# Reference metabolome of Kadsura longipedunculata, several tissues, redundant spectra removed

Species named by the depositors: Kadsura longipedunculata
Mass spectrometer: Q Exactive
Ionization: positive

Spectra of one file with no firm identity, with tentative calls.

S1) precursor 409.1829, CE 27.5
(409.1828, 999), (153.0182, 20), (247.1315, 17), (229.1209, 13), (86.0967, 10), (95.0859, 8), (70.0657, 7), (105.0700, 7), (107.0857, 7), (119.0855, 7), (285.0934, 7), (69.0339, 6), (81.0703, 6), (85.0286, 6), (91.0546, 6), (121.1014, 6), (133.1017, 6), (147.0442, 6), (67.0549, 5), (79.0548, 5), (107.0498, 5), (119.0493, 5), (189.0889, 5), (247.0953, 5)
Neutral losses: C6H10O5 to 247.1315, C6H12O6 to 229.1209. Small ions: 133.1017 C10H13+, 121.1014 C9H13+, 119.0855 C9H11+, 107.0857 C8H11+, 105.0700 C8H9+, 95.0859 C7H11+, 91.0546 C7H7+, 86.0967 C5H12N+, 85.0286 C4H5O2+, 81.0703 C6H9+, 79.0548 C6H7+, 70.0657 C4H8N+, 69.0339 C4H5O+. No formula scored well. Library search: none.

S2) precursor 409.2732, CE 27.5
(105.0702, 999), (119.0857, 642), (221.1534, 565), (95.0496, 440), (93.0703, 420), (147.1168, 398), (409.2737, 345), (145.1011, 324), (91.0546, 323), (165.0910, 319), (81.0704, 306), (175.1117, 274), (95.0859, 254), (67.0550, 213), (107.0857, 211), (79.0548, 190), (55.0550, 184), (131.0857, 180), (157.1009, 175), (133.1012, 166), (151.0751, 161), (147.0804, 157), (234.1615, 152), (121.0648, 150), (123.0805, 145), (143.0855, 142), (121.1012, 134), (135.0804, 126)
Likely formula C27H36O3 ([M+H]+, ion C27H37O3+). (p = 0.81).
Possible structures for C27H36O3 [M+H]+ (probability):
0.23 Apo-10'-violaxanthal, CC(C=CC=O)=CC=CC=C(C)C=CC=C(C)C=CC12OC1(C)CC(O)CC2(C)C
0.05 CC(C=CC=O)=CC=CC=C(C)C=CC=C(C)C1C=C2C(C)(C)CC(O)CC2(C)O1 (in silico)
0.03 CC(=O)CCCC(C)(C)C(=O)C=CC(C)=CC=CC(C)=CC=CC=C(C)C=CC=O
0.69 something else
Fragment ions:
m/z 55.0550 C4H7+
m/z 67.0550 C5H7+
m/z 79.0548 C6H7+
m/z 81.0704 C6H9+
m/z 91.0546 C7H7+
m/z 93.0703 C7H9+
m/z 95.0496 C6H7O+
m/z 95.0859 C7H11+
m/z 105.0702 C8H9+
m/z 107.0857 C8H11+
m/z 119.0857 C9H11+
m/z 121.0648 C8H9O+
m/z 121.1012 C9H13+
m/z 123.0805 C8H11O+
m/z 131.0857 C10H11+
m/z 133.1012 C10H13+
m/z 135.0804 C9H11O+
m/z 143.0855 C11H11+
m/z 145.1011 C11H13+
m/z 147.0804 C10H11O+
m/z 147.1168 C11H15+
m/z 151.0751 C9H11O2+
m/z 157.1009 C12H13+
m/z 165.0910 C10H13O2+
m/z 175.1117 C12H15O+
m/z 221.1534 C14H21O2+
m/z 234.1615 C15H22O2+•
m/z 409.2737 C27H37O3+ precursor

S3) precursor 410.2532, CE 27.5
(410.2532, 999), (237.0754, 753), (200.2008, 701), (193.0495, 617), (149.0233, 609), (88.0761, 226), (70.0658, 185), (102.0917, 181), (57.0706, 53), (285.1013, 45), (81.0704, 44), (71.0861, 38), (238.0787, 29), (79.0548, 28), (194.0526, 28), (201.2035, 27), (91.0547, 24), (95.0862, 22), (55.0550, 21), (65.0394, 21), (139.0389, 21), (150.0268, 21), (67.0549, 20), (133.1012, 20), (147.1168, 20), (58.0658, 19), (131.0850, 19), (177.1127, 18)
Likely formula C22H35NO6 ([M+H]+, ion C22H36NO6+). (p = 0.74).
Possible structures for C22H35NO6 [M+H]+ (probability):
0.16 CCCCCCCCN(CCO)CCOC(=O)c1ccc(C(=O)OCCO)cc1 (in silico)
0.84 something else
Fragment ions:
m/z 57.0706 C4H9+
m/z 70.0658 C4H8N+
m/z 71.0861 C5H11+
m/z 81.0704 C6H9+
m/z 88.0761 C4H10NO+
m/z 102.0917 C5H12NO+
m/z 149.0233 C8H5O3+
m/z 193.0495 C10H9O4+
m/z 200.2008 C12H26NO+
m/z 237.0754 C12H13O5+
m/z 410.2532 C22H36NO6+ precursor

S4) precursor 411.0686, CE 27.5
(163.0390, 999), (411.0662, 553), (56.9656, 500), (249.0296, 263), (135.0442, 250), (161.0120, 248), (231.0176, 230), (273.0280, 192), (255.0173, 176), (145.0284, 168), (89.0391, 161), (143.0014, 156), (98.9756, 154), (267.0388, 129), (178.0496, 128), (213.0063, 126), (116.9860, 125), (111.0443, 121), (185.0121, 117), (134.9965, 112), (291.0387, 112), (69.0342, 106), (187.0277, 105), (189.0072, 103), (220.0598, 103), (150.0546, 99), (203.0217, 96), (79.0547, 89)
Small ions: 150.0546 C8H8NO2+, 111.0443 C6H7O2+, 89.0391 C7H5+, 79.0547 C6H7+. No formula scored well. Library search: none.

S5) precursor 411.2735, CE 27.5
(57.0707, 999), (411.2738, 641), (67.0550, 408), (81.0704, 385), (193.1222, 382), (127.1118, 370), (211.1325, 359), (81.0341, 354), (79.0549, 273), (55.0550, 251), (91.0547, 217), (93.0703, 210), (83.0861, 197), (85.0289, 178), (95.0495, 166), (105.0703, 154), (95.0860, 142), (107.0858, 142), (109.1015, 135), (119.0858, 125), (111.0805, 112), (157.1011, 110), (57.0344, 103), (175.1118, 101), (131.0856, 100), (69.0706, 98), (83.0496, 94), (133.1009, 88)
Tentative composition C23H39O6+.
Fragment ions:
m/z 55.0550 C4H7+
m/z 57.0344 C3H5O+
m/z 57.0707 C4H9+
m/z 67.0550 C5H7+
m/z 69.0706 C5H9+
m/z 79.0549 C6H7+
m/z 81.0341 C5H5O+
m/z 81.0704 C6H9+
m/z 83.0496 C5H7O+
m/z 83.0861 C6H11+
m/z 85.0289 C4H5O2+
m/z 91.0547 C7H7+
m/z 93.0703 C7H9+
m/z 95.0495 C6H7O+
m/z 95.0860 C7H11+
m/z 105.0703 C8H9+
m/z 107.0858 C8H11+
m/z 109.1015 C8H13+
m/z 111.0805 C7H11O+
m/z 119.0858 C9H11+
m/z 127.1118 C8H15O+
m/z 131.0856 C10H11+
m/z 133.1009 C10H13+
m/z 157.1011 C12H13+
m/z 175.1118 C12H15O+
m/z 193.1222 C12H17O2+
m/z 211.1325 C12H19O3+
m/z 411.2738 C23H39O6+ precursor

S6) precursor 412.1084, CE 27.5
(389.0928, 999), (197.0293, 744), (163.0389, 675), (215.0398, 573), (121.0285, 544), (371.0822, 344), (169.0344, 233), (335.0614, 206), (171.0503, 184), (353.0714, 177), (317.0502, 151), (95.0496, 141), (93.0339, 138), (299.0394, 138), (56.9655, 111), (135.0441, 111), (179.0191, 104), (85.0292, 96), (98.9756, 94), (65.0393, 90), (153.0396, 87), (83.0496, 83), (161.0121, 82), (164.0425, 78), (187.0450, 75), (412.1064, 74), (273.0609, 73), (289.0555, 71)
Small ions: 95.0496 C6H7O+, 93.0339 C6H5O+, 83.0496 C5H7O+. No formula scored well. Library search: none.

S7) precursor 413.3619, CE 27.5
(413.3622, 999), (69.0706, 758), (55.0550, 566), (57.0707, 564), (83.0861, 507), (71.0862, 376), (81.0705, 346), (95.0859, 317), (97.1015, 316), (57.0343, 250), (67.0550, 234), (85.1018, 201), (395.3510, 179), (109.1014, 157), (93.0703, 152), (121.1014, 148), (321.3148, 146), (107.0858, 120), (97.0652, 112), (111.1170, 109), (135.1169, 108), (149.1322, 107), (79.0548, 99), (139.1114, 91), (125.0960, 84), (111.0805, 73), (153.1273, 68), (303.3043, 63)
The ion is C25H49O4+. (p = 1.00).
Fragment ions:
m/z 55.0550 C4H7+
m/z 57.0343 C3H5O+
m/z 57.0707 C4H9+
m/z 67.0550 C5H7+
m/z 69.0706 C5H9+
m/z 71.0862 C5H11+
m/z 79.0548 C6H7+
m/z 81.0705 C6H9+
m/z 83.0861 C6H11+
m/z 85.1018 C6H13+
m/z 93.0703 C7H9+
m/z 95.0859 C7H11+
m/z 97.0652 C6H9O+
m/z 97.1015 C7H13+
m/z 107.0858 C8H11+
m/z 109.1014 C8H13+
m/z 111.0805 C7H11O+
m/z 111.1170 C8H15+
m/z 121.1014 C9H13+
m/z 125.0960 C8H13O+
m/z 135.1169 C10H15+
m/z 139.1114 C9H15O+
m/z 149.1322 C11H17+
m/z 153.1273 C10H17O+
m/z 303.3043 C22H39+
m/z 321.3148 C22H41O+ loss of C3H8O3
m/z 395.3510 C25H47O3+ loss of H2O
m/z 413.3622 C25H49O4+ precursor

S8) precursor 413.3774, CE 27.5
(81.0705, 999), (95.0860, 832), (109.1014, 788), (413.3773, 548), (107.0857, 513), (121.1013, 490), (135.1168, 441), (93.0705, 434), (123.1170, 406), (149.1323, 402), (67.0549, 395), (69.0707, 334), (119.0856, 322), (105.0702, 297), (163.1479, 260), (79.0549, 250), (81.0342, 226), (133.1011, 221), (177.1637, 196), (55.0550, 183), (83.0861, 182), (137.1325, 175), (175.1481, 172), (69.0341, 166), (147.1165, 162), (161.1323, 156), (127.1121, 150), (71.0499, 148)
Likely formula C29H48O ([M+H]+, ion C29H49O+). (p = 0.83).
Fragment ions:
m/z 55.0550 C4H7+
m/z 67.0549 C5H7+
m/z 69.0341 C4H5O+
m/z 69.0707 C5H9+
m/z 71.0499 C4H7O+
m/z 79.0549 C6H7+
m/z 81.0342 C5H5O+
m/z 81.0705 C6H9+
m/z 83.0861 C6H11+
m/z 93.0705 C7H9+
m/z 95.0860 C7H11+
m/z 105.0702 C8H9+
m/z 107.0857 C8H11+
m/z 109.1014 C8H13+
m/z 119.0856 C9H11+
m/z 121.1013 C9H13+
m/z 123.1170 C9H15+
m/z 127.1121 C8H15O+
m/z 133.1011 C10H13+
m/z 135.1168 C10H15+
m/z 137.1325 C10H17+
m/z 147.1165 C11H15+
m/z 149.1323 C11H17+
m/z 161.1323 C12H17+
m/z 163.1479 C12H19+
m/z 175.1481 C13H19+
m/z 177.1637 C13H21+
m/z 413.3773 C29H49O+ precursor

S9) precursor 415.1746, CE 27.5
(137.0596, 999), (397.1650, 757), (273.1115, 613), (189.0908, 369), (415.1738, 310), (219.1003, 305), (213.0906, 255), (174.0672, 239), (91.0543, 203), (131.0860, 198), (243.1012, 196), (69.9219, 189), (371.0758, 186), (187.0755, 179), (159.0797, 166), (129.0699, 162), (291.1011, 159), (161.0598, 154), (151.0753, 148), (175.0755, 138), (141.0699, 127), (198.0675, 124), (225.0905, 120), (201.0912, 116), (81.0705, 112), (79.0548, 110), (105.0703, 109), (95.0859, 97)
Likely formula C23H26O7 ([M+H]+, ion C23H27O7+). (p = 0.78).
Fragment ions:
m/z 79.0548 C6H7+
m/z 81.0705 C6H9+
m/z 91.0543 C7H7+
m/z 95.0859 C7H11+
m/z 105.0703 C8H9+
m/z 129.0699 C10H9+
m/z 131.0860 C10H11+
m/z 137.0596 C8H9O2+
m/z 141.0699 C11H9+
m/z 151.0753 C9H11O2+
m/z 159.0797 C11H11O+
m/z 161.0598 C10H9O2+
m/z 174.0672 C11H10O2+•
m/z 175.0755 C11H11O2+
m/z 187.0755 C12H11O2+
m/z 189.0908 C12H13O2+
m/z 198.0675 C13H10O2+•
m/z 201.0912 C13H13O2+
m/z 213.0906 C14H13O2+
m/z 225.0905 C15H13O2+
m/z 243.1012 C15H15O3+
m/z 273.1115 C16H17O4+
m/z 397.1650 C23H25O6+ loss of H2O
m/z 415.1738 C23H27O7+ precursor

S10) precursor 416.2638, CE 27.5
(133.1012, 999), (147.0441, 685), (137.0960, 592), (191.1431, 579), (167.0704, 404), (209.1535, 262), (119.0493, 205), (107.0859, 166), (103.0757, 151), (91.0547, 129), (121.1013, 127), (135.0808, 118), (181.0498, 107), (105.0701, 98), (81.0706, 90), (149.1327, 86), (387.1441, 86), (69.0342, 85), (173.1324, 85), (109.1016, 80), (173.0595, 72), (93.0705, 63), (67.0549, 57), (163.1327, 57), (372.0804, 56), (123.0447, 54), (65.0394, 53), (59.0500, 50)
Likely formula C21H34O7 ([M+NH4]+, ion C21H38NO7+). (p = 0.87).
Fragment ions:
m/z 59.0500 C3H7O+
m/z 65.0394 C5H5+
m/z 67.0549 C5H7+
m/z 69.0342 C4H5O+
m/z 81.0706 C6H9+
m/z 91.0547 C7H7+
m/z 93.0705 C7H9+
m/z 103.0757 C5H11O2+
m/z 105.0701 C8H9+
m/z 107.0859 C8H11+
m/z 109.1016 C8H13+
m/z 119.0493 C8H7O+
m/z 121.1013 C9H13+
m/z 123.0447 C7H7O2+
m/z 133.1012 C10H13+
m/z 135.0808 C9H11O+
m/z 137.0960 C9H13O+
m/z 147.0441 C9H7O2+
m/z 149.1327 C11H17+
m/z 163.1327 C8H19O3+
m/z 167.0704 C9H11O3+
m/z 173.0595 C11H9O2+
m/z 173.1324 C13H17+
m/z 181.0498 C9H9O4+
m/z 191.1431 C13H19O+
m/z 209.1535 C13H21O2+

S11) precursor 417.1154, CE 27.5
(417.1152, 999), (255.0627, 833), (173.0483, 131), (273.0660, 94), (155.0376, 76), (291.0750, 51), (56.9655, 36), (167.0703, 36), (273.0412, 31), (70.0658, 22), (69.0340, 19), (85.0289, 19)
Likely formula C19H22O9 ([M+Na]+, ion C19H22NaO9+). (p = 0.75).
Fragment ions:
m/z 167.0703 C9H11O3+
m/z 255.0627 C13H12NaO4+
m/z 417.1152 C19H22NaO9+ precursor

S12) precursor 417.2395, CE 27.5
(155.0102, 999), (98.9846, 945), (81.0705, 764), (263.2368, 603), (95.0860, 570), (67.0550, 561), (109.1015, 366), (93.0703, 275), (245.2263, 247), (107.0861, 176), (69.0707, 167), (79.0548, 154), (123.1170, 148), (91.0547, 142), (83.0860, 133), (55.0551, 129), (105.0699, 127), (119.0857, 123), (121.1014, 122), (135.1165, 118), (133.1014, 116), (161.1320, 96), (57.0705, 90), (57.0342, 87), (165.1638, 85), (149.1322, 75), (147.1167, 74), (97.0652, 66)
Tentative composition C21H38O6P+. (p = 0.64).
Possible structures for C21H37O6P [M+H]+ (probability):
0.43 CPA(18:2(9Z,12Z)/0:0), CCCCCC=CCC=CCCCCCCCC(=O)OCC1COP(=O)(O)O1
0.57 something else
Fragment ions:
m/z 55.0551 C4H7+
m/z 57.0342 C3H5O+
m/z 57.0705 C4H9+
m/z 67.0550 C5H7+
m/z 69.0707 C5H9+
m/z 79.0548 C6H7+
m/z 81.0705 C6H9+
m/z 83.0860 C6H11+
m/z 91.0547 C7H7+
m/z 93.0703 C7H9+
m/z 95.0860 C7H11+
m/z 97.0652 C6H9O+
m/z 98.9846 H4O4P+
m/z 105.0699 C8H9+
m/z 107.0861 C8H11+
m/z 109.1015 C8H13+
m/z 119.0857 C9H11+
m/z 121.1014 C9H13+
m/z 123.1170 C9H15+
m/z 133.1014 C10H13+
m/z 135.1165 C10H15+
m/z 147.1167 C11H15+
m/z 149.1322 C11H17+
m/z 155.0102 C3H8O5P+
m/z 161.1320 C12H17+
m/z 165.1638 C12H21+
m/z 245.2263 C18H29+
m/z 263.2368 C18H31O+

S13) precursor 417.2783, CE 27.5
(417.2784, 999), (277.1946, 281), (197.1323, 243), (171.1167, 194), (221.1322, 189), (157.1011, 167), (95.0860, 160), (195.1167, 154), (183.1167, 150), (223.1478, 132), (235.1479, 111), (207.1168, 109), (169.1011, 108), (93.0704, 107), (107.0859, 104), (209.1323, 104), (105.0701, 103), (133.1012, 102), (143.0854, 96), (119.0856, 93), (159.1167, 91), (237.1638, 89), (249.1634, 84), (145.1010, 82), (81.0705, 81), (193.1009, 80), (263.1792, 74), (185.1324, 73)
Tentative composition C29H37O2+. (p = 0.56).
Fragment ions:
m/z 81.0705 C6H9+
m/z 93.0704 C7H9+
m/z 95.0860 C7H11+
m/z 105.0701 C8H9+
m/z 107.0859 C8H11+
m/z 119.0856 C9H11+
m/z 133.1012 C10H13+
m/z 143.0854 C11H11+
m/z 145.1010 C11H13+
m/z 157.1011 C12H13+
m/z 159.1167 C12H15+
m/z 169.1011 C13H13+
m/z 171.1167 C13H15+
m/z 183.1167 C14H15+
m/z 185.1324 C14H17+
m/z 193.1009 C15H13+
m/z 195.1167 C15H15+
m/z 197.1323 C15H17+
m/z 207.1168 C16H15+
m/z 209.1323 C16H17+
m/z 221.1322 C17H17+
m/z 223.1478 C17H19+
m/z 235.1479 C18H19+
m/z 237.1638 C18H21+
m/z 249.1634 C19H21+
m/z 263.1792 C20H23+
m/z 277.1946 C21H25+
m/z 417.2784 C29H37O2+ precursor

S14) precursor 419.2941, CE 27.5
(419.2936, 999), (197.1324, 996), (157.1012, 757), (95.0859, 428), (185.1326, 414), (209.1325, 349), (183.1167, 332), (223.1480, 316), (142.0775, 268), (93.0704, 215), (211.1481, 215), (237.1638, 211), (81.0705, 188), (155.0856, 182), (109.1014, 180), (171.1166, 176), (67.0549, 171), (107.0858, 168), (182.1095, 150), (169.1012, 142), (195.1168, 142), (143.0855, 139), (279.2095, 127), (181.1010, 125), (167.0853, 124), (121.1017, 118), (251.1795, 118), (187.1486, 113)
Tentative composition C29H39O2+. (p = 0.74).
Fragment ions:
m/z 67.0549 C5H7+
m/z 81.0705 C6H9+
m/z 93.0704 C7H9+
m/z 95.0859 C7H11+
m/z 107.0858 C8H11+
m/z 109.1014 C8H13+
m/z 121.1017 C9H13+
m/z 142.0775 C11H10+•
m/z 143.0855 C11H11+
m/z 155.0856 C12H11+
m/z 157.1012 C12H13+
m/z 167.0853 C13H11+
m/z 169.1012 C13H13+
m/z 171.1166 C13H15+
m/z 181.1010 C14H13+
m/z 182.1095 C14H14+•
m/z 183.1167 C14H15+
m/z 185.1326 C14H17+
m/z 187.1486 C14H19+
m/z 195.1168 C15H15+
m/z 197.1324 C15H17+
m/z 209.1325 C16H17+
m/z 211.1481 C16H19+
m/z 223.1480 C17H19+
m/z 237.1638 C18H21+
m/z 251.1795 C19H23+
m/z 419.2936 C29H39O2+ precursor

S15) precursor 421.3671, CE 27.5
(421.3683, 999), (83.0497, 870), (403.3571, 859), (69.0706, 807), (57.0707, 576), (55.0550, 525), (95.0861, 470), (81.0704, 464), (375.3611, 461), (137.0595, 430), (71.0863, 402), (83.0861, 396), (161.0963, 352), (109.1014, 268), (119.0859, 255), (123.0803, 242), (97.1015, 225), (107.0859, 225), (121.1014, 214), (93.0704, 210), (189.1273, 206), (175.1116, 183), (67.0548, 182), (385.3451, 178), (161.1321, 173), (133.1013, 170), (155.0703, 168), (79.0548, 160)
Likely formula C27H48O3 ([M+H]+, ion C27H49O3+). (p = 0.71).
Fragment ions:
m/z 55.0550 C4H7+
m/z 57.0707 C4H9+
m/z 67.0548 C5H7+
m/z 69.0706 C5H9+
m/z 71.0863 C5H11+
m/z 79.0548 C6H7+
m/z 81.0704 C6H9+
m/z 83.0497 C5H7O+
m/z 83.0861 C6H11+
m/z 93.0704 C7H9+
m/z 95.0861 C7H11+
m/z 97.1015 C7H13+
m/z 107.0859 C8H11+
m/z 109.1014 C8H13+
m/z 119.0859 C9H11+
m/z 121.1014 C9H13+
m/z 123.0803 C8H11O+
m/z 133.1013 C10H13+
m/z 137.0595 C8H9O2+
m/z 155.0703 C8H11O3+
m/z 161.0963 C11H13O+
m/z 161.1321 C12H17+
m/z 175.1116 C12H15O+
m/z 189.1273 C13H17O+
m/z 375.3611 C26H47O+ loss of CH2O2
m/z 403.3571 C27H47O2+ loss of H2O
m/z 421.3683 C27H49O3+ precursor

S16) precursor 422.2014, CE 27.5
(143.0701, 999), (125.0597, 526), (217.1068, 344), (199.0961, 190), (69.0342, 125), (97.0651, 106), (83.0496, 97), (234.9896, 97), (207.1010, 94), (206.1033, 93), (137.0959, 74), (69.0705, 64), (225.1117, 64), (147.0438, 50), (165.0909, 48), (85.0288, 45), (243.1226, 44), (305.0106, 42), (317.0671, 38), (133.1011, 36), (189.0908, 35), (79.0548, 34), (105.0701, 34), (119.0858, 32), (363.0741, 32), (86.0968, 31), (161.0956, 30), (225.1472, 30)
Tentative composition C18H32NO10+. (p = 0.80).
Fragment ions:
m/z 69.0342 C4H5O+
m/z 69.0705 C5H9+
m/z 83.0496 C5H7O+
m/z 85.0288 C4H5O2+
m/z 97.0651 C6H9O+
m/z 125.0597 C7H9O2+
m/z 137.0959 C9H13O+
m/z 143.0701 C7H11O3+
m/z 147.0438 C9H7O2+
m/z 165.0909 C10H13O2+
m/z 199.0961 C10H15O4+
m/z 206.1033 C8H16NO5+
m/z 207.1010 C12H15O3+
m/z 217.1068 C10H17O5+
m/z 225.1117 C12H17O4+
m/z 243.1226 C12H19O5+

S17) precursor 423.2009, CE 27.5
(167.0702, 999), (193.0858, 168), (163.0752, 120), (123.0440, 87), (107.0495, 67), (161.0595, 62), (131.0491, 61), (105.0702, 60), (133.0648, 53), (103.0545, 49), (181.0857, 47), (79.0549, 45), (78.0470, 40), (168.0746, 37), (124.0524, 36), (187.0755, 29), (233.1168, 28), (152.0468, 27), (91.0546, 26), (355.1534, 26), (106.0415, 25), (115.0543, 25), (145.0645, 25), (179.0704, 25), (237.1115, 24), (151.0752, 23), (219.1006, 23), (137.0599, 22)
[M+H]+ of C22H30O8; best candidate, uncertain: 5,5'-Dimethoxysecoisolariciresinol, COc1cc(CC(CO)C(CO)Cc2cc(OC)c(O)c(OC)c2)cc(OC)c1O. Class: Dibenzylbutane lignans. (p = 0.55).
Possible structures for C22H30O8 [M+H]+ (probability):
0.55 5,5'-Dimethoxysecoisolariciresinol, COc1cc(CC(CO)C(CO)Cc2cc(OC)c(O)c(OC)c2)cc(OC)c1O
0.04 COc1cc(CC(O)C(O)CC(O)CCc2cc(OC)c(O)c(OC)c2)ccc1O
0.41 something else
Fragment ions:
m/z 79.0549 C6H7+
m/z 103.0545 C8H7+
m/z 105.0702 C8H9+
m/z 107.0495 C7H7O+
m/z 123.0440 C7H7O2+
m/z 131.0491 C9H7O+
m/z 133.0648 C9H9O+
m/z 161.0595 C10H9O2+
m/z 163.0752 C10H11O2+
m/z 167.0702 C9H11O3+
m/z 181.0857 C10H13O3+
m/z 193.0858 C11H13O3+

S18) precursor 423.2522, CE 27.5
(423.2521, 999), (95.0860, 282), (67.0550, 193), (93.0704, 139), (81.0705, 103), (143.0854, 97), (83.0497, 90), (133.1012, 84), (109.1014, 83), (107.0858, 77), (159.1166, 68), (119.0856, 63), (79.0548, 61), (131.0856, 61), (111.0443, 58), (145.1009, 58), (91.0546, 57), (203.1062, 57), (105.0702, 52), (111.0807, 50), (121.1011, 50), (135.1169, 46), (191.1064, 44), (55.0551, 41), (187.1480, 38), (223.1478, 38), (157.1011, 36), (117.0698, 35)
Likely formula C27H34O4 ([M+H]+, ion C27H35O4+). (p = 0.80).
Fragment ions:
m/z 55.0551 C4H7+
m/z 67.0550 C5H7+
m/z 79.0548 C6H7+
m/z 81.0705 C6H9+
m/z 83.0497 C5H7O+
m/z 91.0546 C7H7+
m/z 93.0704 C7H9+
m/z 95.0860 C7H11+
m/z 105.0702 C8H9+
m/z 107.0858 C8H11+
m/z 109.1014 C8H13+
m/z 111.0443 C6H7O2+
m/z 111.0807 C7H11O+
m/z 117.0698 C9H9+
m/z 119.0856 C9H11+
m/z 121.1011 C9H13+
m/z 131.0856 C10H11+
m/z 133.1012 C10H13+
m/z 135.1169 C10H15+
m/z 143.0854 C11H11+
m/z 145.1009 C11H13+
m/z 157.1011 C12H13+
m/z 159.1166 C12H15+
m/z 187.1480 C14H19+
m/z 191.1064 C12H15O2+
m/z 203.1062 C13H15O2+
m/z 223.1478 C17H19+
m/z 423.2521 C27H35O4+ precursor

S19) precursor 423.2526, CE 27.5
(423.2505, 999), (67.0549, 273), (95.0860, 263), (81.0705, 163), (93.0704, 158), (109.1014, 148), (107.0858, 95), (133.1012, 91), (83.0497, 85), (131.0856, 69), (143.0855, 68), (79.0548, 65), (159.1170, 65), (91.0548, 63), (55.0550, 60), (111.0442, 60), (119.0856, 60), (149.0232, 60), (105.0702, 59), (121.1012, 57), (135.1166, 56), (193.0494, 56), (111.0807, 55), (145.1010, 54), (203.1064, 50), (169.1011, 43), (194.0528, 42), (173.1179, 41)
Small ions: 169.1011 C13H13+, 159.1170 C12H15+, 145.1010 C11H13+, 143.0855 C11H11+, 135.1166 C10H15+, 133.1012 C10H13+, 131.0856 C10H11+, 121.1012 C9H13+, 119.0856 C9H11+, 111.0807 C7H11O+, 111.0442 C6H7O2+, 109.1014 C8H13+, 107.0858 C8H11+, 105.0702 C8H9+, 95.0860 C7H11+, 93.0704 C7H9+, 91.0548 C7H7+, 83.0497 C5H7O+, 81.0705 C6H9+. No formula scored well. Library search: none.
